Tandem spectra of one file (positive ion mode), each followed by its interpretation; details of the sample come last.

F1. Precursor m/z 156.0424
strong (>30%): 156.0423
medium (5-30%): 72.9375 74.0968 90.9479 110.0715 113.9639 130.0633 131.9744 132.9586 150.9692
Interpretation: Likely inorganic or metal-containing ion. A better scan would help confirm this. Confidence 0.76. Observed at 68 s.

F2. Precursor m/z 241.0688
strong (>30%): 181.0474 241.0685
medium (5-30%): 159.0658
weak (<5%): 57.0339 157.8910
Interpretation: [M+Na]+ of C9H14O6, probably triacetin, CC(=O)OCC(COC(C)=O)OC(C)=O. Likely class: Glycerolipids. Confidence 0.78. Observed at 70 s.
Fragment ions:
  241.0685: C9H14NaO6+ precursor
  181.0474: C7H10NaO4+ (loss of C2H4O2)
  159.0658: C7H11O4+ (loss of C2H3NaO2)
Candidates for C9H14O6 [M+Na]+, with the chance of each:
  78% triacetin, CC(=O)OCC(COC(C)=O)OC(C)=O
  22% not listed

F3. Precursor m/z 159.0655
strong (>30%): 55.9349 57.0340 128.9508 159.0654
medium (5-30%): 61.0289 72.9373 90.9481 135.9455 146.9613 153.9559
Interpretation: Tentative composition C7H11O4+. Observed at 77 s.

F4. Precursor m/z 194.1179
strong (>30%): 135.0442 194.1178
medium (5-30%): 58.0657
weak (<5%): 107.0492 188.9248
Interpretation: Tentatively (4-carboxyphenyl)methyl-trimethylazanium, C[N+](C)(C)Cc1ccc(C(=O)O)cc1 (C11H16NO2, [M]+). Confidence 0.58. Observed at 95 s.
Fragment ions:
  194.1178: C11H16NO2+ precursor
  135.0442: C8H7O2+ (loss of C3H9N)
  107.0492: C7H7O+ (loss of C4H9NO)
  58.0657: C3H8N+ (loss of C8H8O2)
Candidates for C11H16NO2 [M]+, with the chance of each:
  58% (4-carboxyphenyl)methyl-trimethylazanium, C[N+](C)(C)Cc1ccc(C(=O)O)cc1
  6% (3-carboxyphenyl)methyl-trimethylazanium, C[N+](C)(C)Cc1cccc(C(=O)O)c1
  36% not listed

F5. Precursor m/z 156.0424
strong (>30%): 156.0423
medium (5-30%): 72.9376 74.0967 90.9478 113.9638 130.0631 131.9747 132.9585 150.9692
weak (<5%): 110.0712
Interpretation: Unassigned. Observed at 98 s.

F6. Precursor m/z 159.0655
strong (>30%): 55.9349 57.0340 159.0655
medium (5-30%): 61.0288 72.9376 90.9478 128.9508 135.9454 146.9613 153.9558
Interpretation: Tentative composition C7H11O4+. Observed at 108 s.

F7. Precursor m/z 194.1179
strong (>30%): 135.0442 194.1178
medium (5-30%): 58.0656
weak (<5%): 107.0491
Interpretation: Tentatively (4-carboxyphenyl)methyl-trimethylazanium, C[N+](C)(C)Cc1ccc(C(=O)O)cc1 (C11H16NO2, [M]+). Confidence 0.58. Observed at 126 s.
Fragment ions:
  194.1178: C11H16NO2+ precursor
  135.0442: C8H7O2+ (loss of C3H9N)
  107.0491: C7H7O+ (loss of C4H9NO)
  58.0656: C3H8N+ (loss of C8H8O2)
Candidates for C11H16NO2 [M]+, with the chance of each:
  58% (4-carboxyphenyl)methyl-trimethylazanium, C[N+](C)(C)Cc1ccc(C(=O)O)cc1
  6% (3-carboxyphenyl)methyl-trimethylazanium, C[N+](C)(C)Cc1cccc(C(=O)O)c1
  36% not listed

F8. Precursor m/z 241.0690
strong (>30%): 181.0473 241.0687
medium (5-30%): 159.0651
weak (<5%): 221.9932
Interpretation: Tentatively triacetin, CC(=O)OCC(COC(C)=O)OC(C)=O (C9H14O6, [M+Na]+). Confidence 0.62. Observed at 130 s.
Fragment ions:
  241.0687: C9H14NaO6+ precursor
  181.0473: C7H10NaO4+ (loss of C2H4O2)
  159.0651: C7H11O4+ (loss of C2H3NaO2)
Candidates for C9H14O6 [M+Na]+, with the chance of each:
  62% triacetin, CC(=O)OCC(COC(C)=O)OC(C)=O
  38% not listed

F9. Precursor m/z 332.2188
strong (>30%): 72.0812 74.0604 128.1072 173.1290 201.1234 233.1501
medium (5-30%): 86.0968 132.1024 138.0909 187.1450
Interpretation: Likely formula C15H29N3O5 ([M+H]+, ion C15H30N3O5+). Likely class: Polypeptides. Confidence 1.00. Observed at 139 s.
Fragment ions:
  233.1501: C10H21N2O4+ (loss of C5H9NO)
  201.1234: C9H17N2O3+ (loss of C6H13NO2)
  187.1450: C9H19N2O2+ (loss of C6H11NO3)
  173.1290: C8H17N2O2+ (loss of C7H13NO3)
  138.0909: C8H12NO+ (loss of C7H18N2O4)
  132.1024: C6H14NO2+
  128.1072: C7H14NO+
  86.0968: C5H12N+
  74.0604: C3H8NO+
  72.0812: C4H10N+
Candidates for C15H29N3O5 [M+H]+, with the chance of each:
  16% Val-Thr-Leu, CC(C)CC(NC(=O)C(NC(=O)C(N)C(C)C)C(C)O)C(=O)O
  6% Val-Thr-Ile, CCC(C)C(NC(=O)C(NC(=O)C(N)C(C)C)C(C)O)C(=O)O
  78% not listed

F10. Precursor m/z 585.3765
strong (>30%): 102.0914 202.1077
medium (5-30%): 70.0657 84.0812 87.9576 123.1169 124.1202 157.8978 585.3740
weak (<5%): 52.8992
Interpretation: Tentative composition C30H53N2O9+. Confidence 0.69. Observed at 139 s.
Fragment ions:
  585.3740: C30H53N2O9+ precursor
  202.1077: C9H16NO4+
  123.1169: C9H15+
  102.0914: C5H12NO+
  84.0812: C5H10N+
  70.0657: C4H8N+
Candidates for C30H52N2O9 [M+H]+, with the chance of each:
  10% CC1(C)CC(OC(=O)CCC(=O)OC2CC(C)(C)N(CCOC(=O)CCC(=O)O)C(C)(C)C2)CC(C)(C)N1CCO (in silico)
  90% not listed

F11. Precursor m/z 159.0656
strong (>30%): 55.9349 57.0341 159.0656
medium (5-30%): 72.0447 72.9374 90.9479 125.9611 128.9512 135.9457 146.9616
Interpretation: Tentative composition C7H11O4+. Observed at 142 s.

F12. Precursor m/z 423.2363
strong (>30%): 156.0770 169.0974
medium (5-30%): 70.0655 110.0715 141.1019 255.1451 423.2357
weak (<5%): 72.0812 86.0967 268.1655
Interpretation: Likely formula C19H30N6O5 ([M+H]+, ion C19H31N6O5+). Likely class: Polypeptides. Confidence 0.87. Observed at 143 s.
Fragment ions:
  423.2357: C19H31N6O5+ precursor
  268.1655: C13H22N3O3+ (loss of C6H9N3O2)
  255.1451: C11H19N4O3+ (loss of C8H12N2O2)
  169.0974: C8H13N2O2+
  156.0770: C6H10N3O2+
  141.1019: C7H13N2O+
  110.0715: C5H8N3+
  86.0967: C5H12N+
  70.0655: C4H8N+
Candidates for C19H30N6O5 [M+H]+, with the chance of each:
  13% CC(NC(=O)C1CCCN1)C(=O)NC(C(=O)NC(Cc1cnc[nH]1)C(=O)O)C(C)C (in silico)
  8% CC(N)C(=O)N1CCCC1C(=O)NC(C(=O)NC(Cc1cnc[nH]1)C(=O)O)C(C)C (in silico)
  79% not listed

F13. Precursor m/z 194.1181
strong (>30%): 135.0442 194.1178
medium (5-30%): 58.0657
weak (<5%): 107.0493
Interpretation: Tentatively (4-carboxyphenyl)methyl-trimethylazanium, C[N+](C)(C)Cc1ccc(C(=O)O)cc1 (C11H16NO2, [M]+). Confidence 0.58. Observed at 156 s.
Fragment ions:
  194.1178: C11H16NO2+ precursor
  135.0442: C8H7O2+ (loss of C3H9N)
  107.0493: C7H7O+ (loss of C4H9NO)
  58.0657: C3H8N+ (loss of C8H8O2)
Candidates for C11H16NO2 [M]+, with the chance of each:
  58% (4-carboxyphenyl)methyl-trimethylazanium, C[N+](C)(C)Cc1ccc(C(=O)O)cc1
  6% (3-carboxyphenyl)methyl-trimethylazanium, C[N+](C)(C)Cc1cccc(C(=O)O)c1
  36% not listed

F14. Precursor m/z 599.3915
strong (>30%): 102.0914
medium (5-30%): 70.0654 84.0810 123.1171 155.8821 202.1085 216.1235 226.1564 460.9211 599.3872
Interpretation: Small ions: 123.1171 C9H15+, 102.0914 C5H12NO+, 84.0810 C5H10N+, 70.0654 C4H8N+. Possible markers: 84.0810 (lysine or pipecolate immonium), 70.0654 (proline immonium). Observed at 159 s.

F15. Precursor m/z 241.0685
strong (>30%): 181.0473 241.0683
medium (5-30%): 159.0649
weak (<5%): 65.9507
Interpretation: Tentatively triacetin, CC(=O)OCC(COC(C)=O)OC(C)=O or a related isomer (C9H14O6, [M+Na]+). Confidence 0.57. Observed at 161 s.
Fragment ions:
  241.0683: C9H14NaO6+ precursor
  181.0473: C7H10NaO4+ (loss of C2H4O2)
  159.0649: C7H11O4+ (loss of C2H3NaO2)
Candidates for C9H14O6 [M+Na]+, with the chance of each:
  44% triacetin, CC(=O)OCC(COC(C)=O)OC(C)=O
  7% dimethyl 3-acetyloxypentanedioate, COC(=O)CC(CC(=O)OC)OC(C)=O
  49% not listed

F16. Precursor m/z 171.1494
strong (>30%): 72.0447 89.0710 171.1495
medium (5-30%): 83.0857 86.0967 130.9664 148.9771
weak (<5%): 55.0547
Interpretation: Likely formula C9H18N2O ([M+H]+, ion C9H19N2O+). Confidence 0.89. Observed at 161 s.
Fragment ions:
  171.1495: C9H19N2O+ precursor
  89.0710: C3H9N2O+ (loss of C6H10)
  86.0967: C5H12N+ (loss of C4H7NO)
  83.0857: C6H11+ (loss of C3H8N2O)
  72.0447: C3H6NO+ (loss of C6H13N)
Candidates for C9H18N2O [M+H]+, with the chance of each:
  28% 3-Cyclohexyl-1,1-dimethylurea, CN(C)C(=O)NC1CCCCC1
  72% not listed

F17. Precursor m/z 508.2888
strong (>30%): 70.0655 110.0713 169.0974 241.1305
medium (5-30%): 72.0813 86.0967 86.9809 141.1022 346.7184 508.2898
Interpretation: Likely formula C26H39N5O4 ([M+Na]+, ion C26H39N5NaO4+). Another ion of the same compound would help confirm this. Confidence 0.72. Observed at 167 s.
Fragment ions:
  508.2898: C26H39N5NaO4+ precursor
  169.0974: C8H13N2O2+
  141.1022: C7H13N2O+
  110.0713: C5H8N3+
  86.0967: C5H12N+
  72.0813: C4H10N+
  70.0655: C4H8N+

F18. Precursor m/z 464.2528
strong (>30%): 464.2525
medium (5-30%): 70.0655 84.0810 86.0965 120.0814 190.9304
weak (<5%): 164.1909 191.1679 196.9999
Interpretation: Likely formula C25H35N3O4 ([M+Na]+, ion C25H35N3NaO4+). Another ion of the same compound would help confirm this. Confidence 0.71. Observed at 167 s.
Fragment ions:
  464.2525: C25H35N3NaO4+ precursor
  191.1679: C13H21N+•
  120.0814: C8H10N+
  86.0965: C5H12N+
  84.0810: C5H10N+
  70.0655: C4H8N+

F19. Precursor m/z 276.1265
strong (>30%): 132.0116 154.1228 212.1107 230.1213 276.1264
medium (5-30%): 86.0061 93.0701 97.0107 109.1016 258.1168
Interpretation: Tentatively 2-(7-carboxyheptyl)-1,3-thiazolidine-4-carboxylic acid, O=C(O)CCCCCCCC1NC(C(=O)O)CS1 (C12H21NO4S, [M+H]+). Likely class: Carboxylic acids and derivatives. Confidence 0.68. Observed at 168 s.
Fragment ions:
  276.1264: C12H22NO4S+ precursor
  258.1168: C12H20NO3S+ (loss of H2O)
  230.1213: C11H20NO2S+ (loss of CH2O2)
  212.1107: C11H18NOS+ (loss of CH2O2 + H2O)
  154.1228: C9H16NO+ (loss of C3H6O3S)
  132.0116: C4H6NO2S+ (loss of C8H16O2)
  109.1016: C8H13+ (loss of C4H9NO4S)
  97.0107: C5H5S+ (loss of C7H17NO4)
  93.0701: C7H9+ (loss of C5H13NO4S)
  86.0061: C3H4NS+ (loss of C9H18O4)
Candidates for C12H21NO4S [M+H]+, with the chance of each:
  68% 2-(7-carboxyheptyl)-1,3-thiazolidine-4-carboxylic acid, O=C(O)CCCCCCCC1NC(C(=O)O)CS1
  32% not listed

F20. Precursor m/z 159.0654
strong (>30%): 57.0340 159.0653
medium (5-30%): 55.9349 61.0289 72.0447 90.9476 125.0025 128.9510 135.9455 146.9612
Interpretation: Tentative composition C7H11O4+. Observed at 177 s.

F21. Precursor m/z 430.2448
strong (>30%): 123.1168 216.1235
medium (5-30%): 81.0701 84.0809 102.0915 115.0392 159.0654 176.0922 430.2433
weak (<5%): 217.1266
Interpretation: [M+H]+ of C21H35NO8, probably COC(=O)CCC(=O)OCCN1C(C)(C)CC(OC(=O)CCC(=O)OC)CC1(C)C. Likely class: Carboxylic acids and derivatives. Confidence 0.78. Observed at 184 s.
Fragment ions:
  430.2433: C21H36NO8+ precursor
  216.1235: C10H18NO4+
  176.0922: C7H14NO4+
  159.0654: C7H11O4+ from *CCOC(=O)CCC(=O)OC
  123.1168: C9H15+
  115.0392: C5H7O3+ from *C(=O)CCC(=O)OC
  102.0915: C5H12NO+
  84.0809: C5H10N+ tetrahydropyridinium (piperidine type)
  81.0701: C6H9+
Candidates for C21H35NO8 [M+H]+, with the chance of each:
  78% COC(=O)CCC(=O)OCCN1C(C)(C)CC(OC(=O)CCC(=O)OC)CC1(C)C
  22% not listed

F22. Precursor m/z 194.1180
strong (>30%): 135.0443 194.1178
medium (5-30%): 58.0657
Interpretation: Tentatively (4-carboxyphenyl)methyl-trimethylazanium, C[N+](C)(C)Cc1ccc(C(=O)O)cc1 (C11H16NO2, [M]+). Confidence 0.58. Observed at 186 s.
Fragment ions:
  194.1178: C11H16NO2+ precursor
  135.0443: C8H7O2+ (loss of C3H9N)
  58.0657: C3H8N+ (loss of C8H8O2)
Candidates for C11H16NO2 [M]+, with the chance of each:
  58% (4-carboxyphenyl)methyl-trimethylazanium, C[N+](C)(C)Cc1ccc(C(=O)O)cc1
  6% (3-carboxyphenyl)methyl-trimethylazanium, C[N+](C)(C)Cc1cccc(C(=O)O)c1
  36% not listed

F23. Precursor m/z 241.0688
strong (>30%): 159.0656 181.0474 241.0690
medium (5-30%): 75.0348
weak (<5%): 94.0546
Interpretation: Tentatively triacetin, CC(=O)OCC(COC(C)=O)OC(C)=O (C9H14O6, [M+Na]+). Confidence 0.66. Observed at 191 s.
Fragment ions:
  241.0690: C9H14NaO6+ precursor
  181.0474: C7H10NaO4+ (loss of C2H4O2)
  159.0656: C7H11O4+ (loss of C2H3NaO2)
Candidates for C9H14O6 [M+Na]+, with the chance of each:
  66% triacetin, CC(=O)OCC(COC(C)=O)OC(C)=O
  3% dimethyl 3-acetyloxypentanedioate, COC(=O)CC(CC(=O)OC)OC(C)=O
  31% not listed

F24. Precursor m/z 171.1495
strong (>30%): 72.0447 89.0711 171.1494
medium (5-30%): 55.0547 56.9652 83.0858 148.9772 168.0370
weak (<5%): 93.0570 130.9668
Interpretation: Likely formula C9H18N2O ([M+H]+, ion C9H19N2O+). Confidence 0.89. Observed at 192 s.
Fragment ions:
  171.1494: C9H19N2O+ precursor
  89.0711: C3H9N2O+ (loss of C6H10)
  83.0858: C6H11+ (loss of C3H8N2O)
  72.0447: C3H6NO+ (loss of C6H13N)
  55.0547: C4H7+ (loss of C5H12N2O)
Candidates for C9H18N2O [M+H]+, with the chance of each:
  28% 3-Cyclohexyl-1,1-dimethylurea, CN(C)C(=O)NC1CCCCC1
  72% not listed

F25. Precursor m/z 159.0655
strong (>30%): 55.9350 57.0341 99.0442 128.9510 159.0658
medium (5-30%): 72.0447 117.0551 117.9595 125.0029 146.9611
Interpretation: Tentative composition C7H11O4+. Confidence 0.74. Observed at 207 s.
Fragment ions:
  159.0658: C7H11O4+ precursor
  117.0551: C5H9O3+ (loss of C2H2O)
  99.0442: C5H7O2+ (loss of C2H4O2)
  57.0341: C3H5O+ (loss of C4H6O3)
Candidates, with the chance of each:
  28% Glyceryl diacetate, CC(=O)OCC(CO)OC(C)=O as [M+H-H2O]+
  6% (3-acetyloxy-2-hydroxypropyl) acetate, CC(=O)OCC(O)COC(C)=O as [M+H-H2O]+
  3% 2-acetyloxyprop-1-enyl acetate, CC(=O)OC=C(C)OC(C)=O as [M+H]+
  63% not listed

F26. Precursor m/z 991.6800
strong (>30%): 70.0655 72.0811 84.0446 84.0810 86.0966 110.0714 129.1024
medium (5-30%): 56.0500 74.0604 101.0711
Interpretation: Small ions: 129.1024 C6H13N2O+, 110.0714 C5H8N3+, 101.0711 C4H9N2O+, 86.0966 C5H12N+, 84.0810 C5H10N+, 84.0446 C4H6NO+, 74.0604 C3H8NO+, 72.0811 C4H10N+, 70.0655 C4H8N+, 56.0500 C3H6N+. Possible markers: 110.0714 (histidine immonium), 86.0966 (leucine or isoleucine immonium), 84.0810 (lysine or pipecolate immonium). Observed at 216 s.

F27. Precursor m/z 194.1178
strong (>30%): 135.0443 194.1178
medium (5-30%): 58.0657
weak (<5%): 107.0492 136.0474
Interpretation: Tentatively (4-carboxyphenyl)methyl-trimethylazanium, C[N+](C)(C)Cc1ccc(C(=O)O)cc1 (C11H16NO2, [M]+). Confidence 0.58. Observed at 217 s.
Fragment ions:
  194.1178: C11H16NO2+ precursor
  135.0443: C8H7O2+ (loss of C3H9N)
  107.0492: C7H7O+ (loss of C4H9NO)
  58.0657: C3H8N+ (loss of C8H8O2)
Candidates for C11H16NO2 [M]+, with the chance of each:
  58% (4-carboxyphenyl)methyl-trimethylazanium, C[N+](C)(C)Cc1ccc(C(=O)O)cc1
  6% (3-carboxyphenyl)methyl-trimethylazanium, C[N+](C)(C)Cc1cccc(C(=O)O)c1
  36% not listed

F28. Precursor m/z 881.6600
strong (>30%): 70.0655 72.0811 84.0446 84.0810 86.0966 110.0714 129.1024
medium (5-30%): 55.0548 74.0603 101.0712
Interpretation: Small ions: 129.1024 C6H13N2O+, 110.0714 C5H8N3+, 101.0712 C4H9N2O+, 86.0966 C5H12N+, 84.0810 C5H10N+, 84.0446 C4H6NO+, 74.0603 C3H8NO+, 72.0811 C4H10N+, 70.0655 C4H8N+, 55.0548 C4H7+. Possible markers: 110.0714 (histidine immonium), 86.0966 (leucine or isoleucine immonium), 84.0810 (lysine or pipecolate immonium). Observed at 218 s.

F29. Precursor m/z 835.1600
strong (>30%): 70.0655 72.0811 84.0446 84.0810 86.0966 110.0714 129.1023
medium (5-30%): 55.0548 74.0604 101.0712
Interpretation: Small ions: 129.1023 C6H13N2O+, 110.0714 C5H8N3+, 101.0712 C4H9N2O+, 86.0966 C5H12N+, 84.0810 C5H10N+, 84.0446 C4H6NO+, 74.0604 C3H8NO+, 72.0811 C4H10N+, 70.0655 C4H8N+, 55.0548 C4H7+. Possible markers: 110.0714 (histidine immonium), 86.0966 (leucine or isoleucine immonium), 84.0810 (lysine or pipecolate immonium). Observed at 219 s.

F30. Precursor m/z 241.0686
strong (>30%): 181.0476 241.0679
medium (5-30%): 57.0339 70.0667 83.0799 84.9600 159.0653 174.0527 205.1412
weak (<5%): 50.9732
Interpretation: [M+Na]+ of C9H14O6, probably triacetin, CC(=O)OCC(COC(C)=O)OC(C)=O. Confidence 0.76. Observed at 222 s.
Fragment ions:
  241.0679: C9H14NaO6+ precursor
  181.0476: C7H10NaO4+ (loss of C2H4O2)
  159.0653: C7H11O4+ (loss of C2H3NaO2)
  57.0339: C3H5O+ (loss of C6H9NaO5)
Candidates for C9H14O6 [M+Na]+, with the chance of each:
  76% triacetin, CC(=O)OCC(COC(C)=O)OC(C)=O
  24% not listed

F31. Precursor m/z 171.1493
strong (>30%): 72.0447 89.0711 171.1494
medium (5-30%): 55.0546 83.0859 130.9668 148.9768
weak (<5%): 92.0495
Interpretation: Likely formula C9H18N2O ([M+H]+, ion C9H19N2O+). Confidence 0.90. Observed at 222 s.
Fragment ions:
  171.1494: C9H19N2O+ precursor
  89.0711: C3H9N2O+ (loss of C6H10)
  83.0859: C6H11+ (loss of C3H8N2O)
  72.0447: C3H6NO+ (loss of C6H13N)
  55.0546: C4H7+ (loss of C5H12N2O)
Candidates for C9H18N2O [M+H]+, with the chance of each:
  28% 3-Cyclohexyl-1,1-dimethylurea, CN(C)C(=O)NC1CCCCC1
  72% not listed

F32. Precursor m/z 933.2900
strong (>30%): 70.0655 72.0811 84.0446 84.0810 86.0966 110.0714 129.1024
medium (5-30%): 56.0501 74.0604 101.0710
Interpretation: Small ions: 129.1024 C6H13N2O+, 110.0714 C5H8N3+, 101.0710 C4H9N2O+, 86.0966 C5H12N+, 84.0810 C5H10N+, 84.0446 C4H6NO+, 74.0604 C3H8NO+, 72.0811 C4H10N+, 70.0655 C4H8N+, 56.0501 C3H6N+. Possible markers: 110.0714 (histidine immonium), 86.0966 (leucine or isoleucine immonium), 84.0810 (lysine or pipecolate immonium). Observed at 224 s.

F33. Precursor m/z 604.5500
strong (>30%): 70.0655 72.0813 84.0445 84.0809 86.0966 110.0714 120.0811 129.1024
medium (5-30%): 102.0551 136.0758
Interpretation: Small ions: 136.0758 C8H10NO+, 129.1024 C6H13N2O+, 120.0811 C8H10N+, 110.0714 C5H8N3+, 102.0551 C4H8NO2+, 86.0966 C5H12N+, 84.0809 C5H10N+, 84.0445 C4H6NO+, 72.0813 C4H10N+, 70.0655 C4H8N+. Possible markers: 136.0758 (tyrosine immonium), 120.0811 (phenylalanine immonium), 110.0714 (histidine immonium). Ranked ion formulas (unconfirmed): C35H74NO6+ (70% of fragment height). Observed at 231 s.

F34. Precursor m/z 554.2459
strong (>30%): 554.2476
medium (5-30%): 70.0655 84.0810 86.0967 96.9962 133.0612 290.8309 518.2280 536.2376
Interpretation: Small ions: 86.0967 C5H12N+, 84.0810 C5H10N+, 70.0655 C4H8N+. Possible markers: 86.0967 (leucine or isoleucine immonium), 84.0810 (lysine or pipecolate immonium), 70.0655 (proline immonium). Ranked ion formulas (unconfirmed): C27H37N3NaO8+ (80% of fragment height). Observed at 232 s.

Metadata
Organism: Mus musculus
Instrument: Q Exactive
Extract: methanol-water (1:1)
Material: pancreas
Method: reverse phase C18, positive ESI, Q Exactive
Dataset: ABX 3D Mouse Plates 1-16
